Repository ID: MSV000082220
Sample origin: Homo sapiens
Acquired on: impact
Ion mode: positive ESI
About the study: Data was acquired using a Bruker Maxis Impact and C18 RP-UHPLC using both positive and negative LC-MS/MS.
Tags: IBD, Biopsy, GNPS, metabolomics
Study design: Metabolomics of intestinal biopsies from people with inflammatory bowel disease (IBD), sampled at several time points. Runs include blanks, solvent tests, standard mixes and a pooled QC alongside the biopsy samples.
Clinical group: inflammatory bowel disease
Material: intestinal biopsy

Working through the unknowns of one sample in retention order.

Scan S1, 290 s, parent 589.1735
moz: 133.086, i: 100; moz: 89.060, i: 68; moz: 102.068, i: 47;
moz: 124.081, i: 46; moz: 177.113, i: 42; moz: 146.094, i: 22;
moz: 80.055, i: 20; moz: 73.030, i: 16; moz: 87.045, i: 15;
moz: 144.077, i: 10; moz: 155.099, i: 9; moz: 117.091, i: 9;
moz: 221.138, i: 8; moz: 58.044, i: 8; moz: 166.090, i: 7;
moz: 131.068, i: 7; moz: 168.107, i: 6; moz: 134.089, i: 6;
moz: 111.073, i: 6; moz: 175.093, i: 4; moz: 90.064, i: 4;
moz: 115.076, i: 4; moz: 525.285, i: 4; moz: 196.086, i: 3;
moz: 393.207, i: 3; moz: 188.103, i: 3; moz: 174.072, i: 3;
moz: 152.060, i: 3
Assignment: Fragments with one fitting formula: 117.091 C6H13O2+, 89.060 C4H9O2+, 87.045 C4H7O2+. Possible markers: 89.060 (polyethylene glycol unit).

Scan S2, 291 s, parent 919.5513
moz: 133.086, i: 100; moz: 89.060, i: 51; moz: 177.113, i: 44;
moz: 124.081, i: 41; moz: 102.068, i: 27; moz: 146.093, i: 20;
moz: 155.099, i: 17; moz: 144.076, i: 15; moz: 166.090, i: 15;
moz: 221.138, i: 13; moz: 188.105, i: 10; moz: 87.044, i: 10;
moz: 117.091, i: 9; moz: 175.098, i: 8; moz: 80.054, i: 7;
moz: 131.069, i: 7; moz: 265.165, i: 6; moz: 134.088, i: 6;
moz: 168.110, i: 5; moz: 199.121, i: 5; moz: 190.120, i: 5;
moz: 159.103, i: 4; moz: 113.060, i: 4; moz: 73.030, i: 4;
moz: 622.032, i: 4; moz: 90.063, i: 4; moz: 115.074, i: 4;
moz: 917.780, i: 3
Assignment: Fragments with one fitting formula: 117.091 C6H13O2+, 89.060 C4H9O2+, 87.044 C4H7O2+. Possible markers: 89.060 (polyethylene glycol unit).

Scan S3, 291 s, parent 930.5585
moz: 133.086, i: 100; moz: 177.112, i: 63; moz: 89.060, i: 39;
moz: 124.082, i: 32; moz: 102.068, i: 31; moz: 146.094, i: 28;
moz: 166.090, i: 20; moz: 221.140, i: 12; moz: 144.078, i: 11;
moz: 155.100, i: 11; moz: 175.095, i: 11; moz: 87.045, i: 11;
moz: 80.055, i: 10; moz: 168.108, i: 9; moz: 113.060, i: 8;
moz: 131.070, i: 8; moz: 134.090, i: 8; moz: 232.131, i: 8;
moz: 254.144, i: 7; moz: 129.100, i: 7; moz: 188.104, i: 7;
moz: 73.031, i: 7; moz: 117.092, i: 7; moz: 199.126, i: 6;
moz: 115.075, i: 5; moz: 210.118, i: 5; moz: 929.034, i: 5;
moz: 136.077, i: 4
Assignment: Fragments with one fitting formula: 113.060 C6H9O2+, 89.060 C4H9O2+, 87.045 C4H7O2+. Possible markers: 89.060 (polyethylene glycol unit).

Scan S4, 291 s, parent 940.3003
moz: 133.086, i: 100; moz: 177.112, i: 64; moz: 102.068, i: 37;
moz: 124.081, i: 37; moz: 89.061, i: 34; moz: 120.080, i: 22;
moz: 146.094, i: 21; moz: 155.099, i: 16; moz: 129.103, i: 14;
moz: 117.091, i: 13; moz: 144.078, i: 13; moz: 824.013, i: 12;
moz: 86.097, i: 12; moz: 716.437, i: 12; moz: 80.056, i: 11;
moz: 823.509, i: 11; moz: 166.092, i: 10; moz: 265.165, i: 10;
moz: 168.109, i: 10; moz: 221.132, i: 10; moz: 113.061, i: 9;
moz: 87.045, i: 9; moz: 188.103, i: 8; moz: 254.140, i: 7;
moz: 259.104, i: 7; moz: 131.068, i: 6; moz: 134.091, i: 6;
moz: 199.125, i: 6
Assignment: Fragments with one fitting formula: 129.103 C6H13N2O+, 117.091 C6H13O2+, 86.097 C5H12N+.

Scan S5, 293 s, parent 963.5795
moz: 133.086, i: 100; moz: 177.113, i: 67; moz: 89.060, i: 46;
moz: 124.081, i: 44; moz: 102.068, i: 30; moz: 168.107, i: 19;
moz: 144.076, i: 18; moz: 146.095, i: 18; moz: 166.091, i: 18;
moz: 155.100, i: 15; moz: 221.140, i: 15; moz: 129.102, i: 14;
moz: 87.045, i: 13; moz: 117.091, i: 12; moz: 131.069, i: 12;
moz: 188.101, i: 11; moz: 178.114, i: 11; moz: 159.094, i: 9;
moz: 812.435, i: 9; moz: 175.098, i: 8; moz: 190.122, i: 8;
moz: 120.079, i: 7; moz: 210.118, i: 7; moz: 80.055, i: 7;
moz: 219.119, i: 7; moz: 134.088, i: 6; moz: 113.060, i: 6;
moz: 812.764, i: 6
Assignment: Fragments with one fitting formula: 129.102 C6H13N2O+, 113.060 C6H9O2+, 89.060 C4H9O2+. Possible markers: 89.060 (polyethylene glycol unit).

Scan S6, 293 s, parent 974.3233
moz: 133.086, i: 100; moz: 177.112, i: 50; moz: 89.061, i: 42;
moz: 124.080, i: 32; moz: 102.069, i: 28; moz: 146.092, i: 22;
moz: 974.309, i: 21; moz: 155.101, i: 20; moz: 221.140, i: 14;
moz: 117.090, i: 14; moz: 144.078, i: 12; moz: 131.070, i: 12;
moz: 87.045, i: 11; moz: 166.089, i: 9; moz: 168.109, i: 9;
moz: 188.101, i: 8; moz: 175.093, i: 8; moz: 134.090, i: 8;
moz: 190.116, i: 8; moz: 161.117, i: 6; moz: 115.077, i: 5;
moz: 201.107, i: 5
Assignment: Fragments with one fitting formula: 146.092 C5H12N3O2+.

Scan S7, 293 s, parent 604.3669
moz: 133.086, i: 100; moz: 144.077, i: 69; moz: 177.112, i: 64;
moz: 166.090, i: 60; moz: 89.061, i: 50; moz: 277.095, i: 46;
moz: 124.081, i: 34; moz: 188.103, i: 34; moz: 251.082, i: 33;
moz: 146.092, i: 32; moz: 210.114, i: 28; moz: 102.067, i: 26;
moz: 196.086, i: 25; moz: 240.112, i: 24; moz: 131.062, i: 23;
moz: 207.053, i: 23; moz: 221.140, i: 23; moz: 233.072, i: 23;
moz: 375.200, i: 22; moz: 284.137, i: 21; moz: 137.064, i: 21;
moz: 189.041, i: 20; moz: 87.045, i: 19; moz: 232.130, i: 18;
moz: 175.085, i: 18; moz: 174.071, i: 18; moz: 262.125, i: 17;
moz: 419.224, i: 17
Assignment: Unassigned.

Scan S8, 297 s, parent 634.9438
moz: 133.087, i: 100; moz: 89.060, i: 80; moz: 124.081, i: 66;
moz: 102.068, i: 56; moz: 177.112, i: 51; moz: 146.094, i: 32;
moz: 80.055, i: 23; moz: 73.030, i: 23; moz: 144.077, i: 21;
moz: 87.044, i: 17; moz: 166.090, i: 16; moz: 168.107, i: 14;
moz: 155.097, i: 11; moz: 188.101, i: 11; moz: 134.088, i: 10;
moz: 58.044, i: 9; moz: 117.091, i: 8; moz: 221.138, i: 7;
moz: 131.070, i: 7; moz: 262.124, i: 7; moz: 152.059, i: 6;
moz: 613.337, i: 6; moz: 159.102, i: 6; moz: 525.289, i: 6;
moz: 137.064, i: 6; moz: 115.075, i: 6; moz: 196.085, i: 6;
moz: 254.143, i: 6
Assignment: Fragments with one fitting formula: 117.091 C6H13O2+, 89.060 C4H9O2+, 87.044 C4H7O2+. Possible markers: 89.060 (polyethylene glycol unit).

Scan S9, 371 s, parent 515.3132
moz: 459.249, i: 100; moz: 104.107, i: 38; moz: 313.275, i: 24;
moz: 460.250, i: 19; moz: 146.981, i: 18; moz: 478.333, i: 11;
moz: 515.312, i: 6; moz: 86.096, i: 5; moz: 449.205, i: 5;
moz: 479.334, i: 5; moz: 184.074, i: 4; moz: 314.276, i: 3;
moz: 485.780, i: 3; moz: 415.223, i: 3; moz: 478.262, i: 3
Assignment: Fragments with one fitting formula: 104.107 C5H14NO+, 86.096 C5H12N+. Possible markers: 104.107 (choline).

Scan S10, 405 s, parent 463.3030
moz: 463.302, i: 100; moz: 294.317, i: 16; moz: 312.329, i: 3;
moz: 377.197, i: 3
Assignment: Tentative composition C25H44NaO6+. This scan alone may not settle the call.

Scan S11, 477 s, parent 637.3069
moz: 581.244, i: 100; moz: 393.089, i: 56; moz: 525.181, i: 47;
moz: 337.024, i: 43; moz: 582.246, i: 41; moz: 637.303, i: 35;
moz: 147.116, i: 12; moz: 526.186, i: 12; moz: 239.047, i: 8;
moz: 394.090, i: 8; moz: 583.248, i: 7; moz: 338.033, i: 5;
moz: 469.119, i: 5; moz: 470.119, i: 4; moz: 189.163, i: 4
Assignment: Precursor loses C4H8 to 581.244. Tentative composition C33H51O8P2+. Estimated probability 0.58.
Chance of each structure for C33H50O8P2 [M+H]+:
- CC(C)(C)c1ccc(OP2(=O)OCC3(CO2)COP(=O)(Oc2ccc(C(C)(C)C)cc2C(C)(C)C)OC3)c(C(C)(C)C)c1 0.47
- other 0.53

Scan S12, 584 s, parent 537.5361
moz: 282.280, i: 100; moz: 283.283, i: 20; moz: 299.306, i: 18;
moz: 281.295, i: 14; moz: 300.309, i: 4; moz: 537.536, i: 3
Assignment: [M+H]+ of C34H68N2O2; a weak lead is N-[2-(hexadecanoylamino)ethyl]hexadecanamide, CCCCCCCCCCCCCCCC(=O)NCCNC(=O)CCCCCCCCCCCCCCC or something close to it. Likely class: Fatty Acyls. Estimated probability 0.68.
Chance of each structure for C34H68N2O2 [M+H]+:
- N-[2-(hexadecanoylamino)ethyl]hexadecanamide, CCCCCCCCCCCCCCCC(=O)NCCNC(=O)CCCCCCCCCCCCCCC 0.68
- other 0.32

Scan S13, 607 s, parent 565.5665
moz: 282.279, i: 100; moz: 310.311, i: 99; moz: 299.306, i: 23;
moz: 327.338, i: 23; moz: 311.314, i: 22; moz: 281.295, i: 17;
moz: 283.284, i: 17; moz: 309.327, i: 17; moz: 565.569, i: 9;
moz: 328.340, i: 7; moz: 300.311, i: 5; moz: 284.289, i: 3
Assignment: [M+H]+ of C36H72N2O2; probably N-[2-(hexadecanoylamino)ethyl]octadecanamide, CCCCCCCCCCCCCCCCCC(=O)NCCNC(=O)CCCCCCCCCCCCCCC or a near isomer. Estimated probability 0.73.
Chance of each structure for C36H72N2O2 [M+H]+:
- N-[2-(hexadecanoylamino)ethyl]octadecanamide, CCCCCCCCCCCCCCCCCC(=O)NCCNC(=O)CCCCCCCCCCCCCCC 0.73
- other 0.27

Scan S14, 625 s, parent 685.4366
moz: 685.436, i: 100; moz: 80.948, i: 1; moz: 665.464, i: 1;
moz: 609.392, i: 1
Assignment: Tentative composition C42H63NaO4P+. This ion alone may not settle the call.

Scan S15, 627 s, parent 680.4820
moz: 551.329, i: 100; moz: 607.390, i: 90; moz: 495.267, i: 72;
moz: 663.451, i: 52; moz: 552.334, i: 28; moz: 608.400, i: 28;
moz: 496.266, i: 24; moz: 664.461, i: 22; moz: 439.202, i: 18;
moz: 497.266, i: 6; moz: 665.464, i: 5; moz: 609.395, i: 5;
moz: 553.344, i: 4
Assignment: [M+NH4]+ of C42H63O4P; best candidate, uncertain: Tris(2,4-di-tert-butylphenyl)phosphate, CC(C)(C)c1ccc(OP(=O)(Oc2ccc(C(C)(C)C)cc2C(C)(C)C)Oc2ccc(C(C)(C)C)cc2C(C)(C)C)c(C(C)(C)C)c1. Estimated probability 0.69.
Chance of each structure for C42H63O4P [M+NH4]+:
- Tris(2,4-di-tert-butylphenyl)phosphate, CC(C)(C)c1ccc(OP(=O)(Oc2ccc(C(C)(C)C)cc2C(C)(C)C)Oc2ccc(C(C)(C)C)cc2C(C)(C)C)c(C(C)(C)C)c1 0.69
- tris(3,5-ditert-butylphenyl) phosphate, CC(C)(C)c1cc(OP(=O)(Oc2cc(C(C)(C)C)cc(C(C)(C)C)c2)Oc2cc(C(C)(C)C)cc(C(C)(C)C)c2)cc(C(C)(C)C)c1 0.04
- other 0.27

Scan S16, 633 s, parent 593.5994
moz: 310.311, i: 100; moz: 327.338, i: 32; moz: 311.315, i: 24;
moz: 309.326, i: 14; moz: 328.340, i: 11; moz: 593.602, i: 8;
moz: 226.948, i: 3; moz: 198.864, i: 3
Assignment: [M+H]+ of C38H76N2O2; probably CCCCCCCCCCCCCCCCCC(=O)NCCNC(=O)CCCCCCCCCCCCCCCCC or a near isomer. Estimated probability 0.75.
Chance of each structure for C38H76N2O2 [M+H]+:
- CCCCCCCCCCCCCCCCCC(=O)NCCNC(=O)CCCCCCCCCCCCCCCCC 0.75
- other 0.25

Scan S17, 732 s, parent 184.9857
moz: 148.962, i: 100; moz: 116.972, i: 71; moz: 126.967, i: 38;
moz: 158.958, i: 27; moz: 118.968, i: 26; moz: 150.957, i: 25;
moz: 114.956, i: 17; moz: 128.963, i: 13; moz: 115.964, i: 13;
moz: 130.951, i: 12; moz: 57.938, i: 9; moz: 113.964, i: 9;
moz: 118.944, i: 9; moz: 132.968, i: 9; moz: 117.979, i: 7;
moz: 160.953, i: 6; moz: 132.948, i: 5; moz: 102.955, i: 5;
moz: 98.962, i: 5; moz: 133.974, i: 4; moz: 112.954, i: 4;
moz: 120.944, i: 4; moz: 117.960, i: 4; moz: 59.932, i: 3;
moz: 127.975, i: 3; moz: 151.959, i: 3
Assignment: Reads as inorganic or metal-containing ion. Estimated probability 0.80.
